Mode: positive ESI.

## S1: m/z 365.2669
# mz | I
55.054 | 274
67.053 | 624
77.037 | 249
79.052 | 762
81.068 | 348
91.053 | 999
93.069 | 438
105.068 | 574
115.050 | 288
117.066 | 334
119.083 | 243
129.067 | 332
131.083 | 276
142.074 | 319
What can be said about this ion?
Ion formula C22H37O4+; adduct and structure open. A better scan would help confirm this. Retention 1.7 min.
Annotated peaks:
55.054: C4H7+
67.053: C5H7+
77.037: C6H5+
79.052: C6H7+
81.068: C6H9+
91.053: C7H7+
93.069: C7H9+

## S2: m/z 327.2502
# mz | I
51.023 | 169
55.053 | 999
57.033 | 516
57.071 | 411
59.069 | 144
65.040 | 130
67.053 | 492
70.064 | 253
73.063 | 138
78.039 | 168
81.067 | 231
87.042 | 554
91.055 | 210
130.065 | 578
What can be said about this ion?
Fragments with one fitting formula: 70.064 C4H8N+, 65.040 C5H5+, 57.071 C4H9+, 57.033 C3H5O+, 55.053 C4H7+. Possible markers: 70.064 (proline immonium). Formula: undetermined. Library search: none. Retention 2.3 min.

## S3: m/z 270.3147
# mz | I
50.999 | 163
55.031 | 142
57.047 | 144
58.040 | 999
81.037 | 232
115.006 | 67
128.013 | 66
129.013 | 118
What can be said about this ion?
Ion formula C18H40N+; adduct and structure open. A better scan would help confirm this. Much of the strong signal is not assigned to this ion. Retention 2.5 min.

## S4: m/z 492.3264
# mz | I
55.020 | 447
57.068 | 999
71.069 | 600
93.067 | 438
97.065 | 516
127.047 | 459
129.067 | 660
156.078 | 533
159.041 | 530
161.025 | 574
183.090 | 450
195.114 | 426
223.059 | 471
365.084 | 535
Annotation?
Fragments with one fitting formula: 57.068 C4H9+. Formula: undetermined. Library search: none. Retention 2.3 min.

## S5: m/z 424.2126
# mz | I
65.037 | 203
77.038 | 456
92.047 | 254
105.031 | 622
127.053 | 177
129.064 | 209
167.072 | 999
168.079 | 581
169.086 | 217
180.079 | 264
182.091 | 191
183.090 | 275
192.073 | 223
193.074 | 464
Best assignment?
Formula: undetermined. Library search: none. Retention 2.8 min.

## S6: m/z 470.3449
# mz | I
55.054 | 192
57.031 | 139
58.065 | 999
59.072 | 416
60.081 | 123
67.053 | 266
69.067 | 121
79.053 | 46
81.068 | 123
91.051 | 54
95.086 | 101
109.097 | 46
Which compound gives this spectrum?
Best ion formula, uncertain: C26H48NO6+. Another ion of the same compound would help confirm this. Retention 2.4 min.
Annotated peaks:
55.054: C4H7+
58.065: C3H8N+
60.081: C3H10N+
67.053: C5H7+
79.053: C6H7+
81.068: C6H9+
95.086: C7H11+

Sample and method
Organism or sample type: Antarctic bacteria
Instrument: Agilent QTOF
Sample metadata: medium: IMA
Study: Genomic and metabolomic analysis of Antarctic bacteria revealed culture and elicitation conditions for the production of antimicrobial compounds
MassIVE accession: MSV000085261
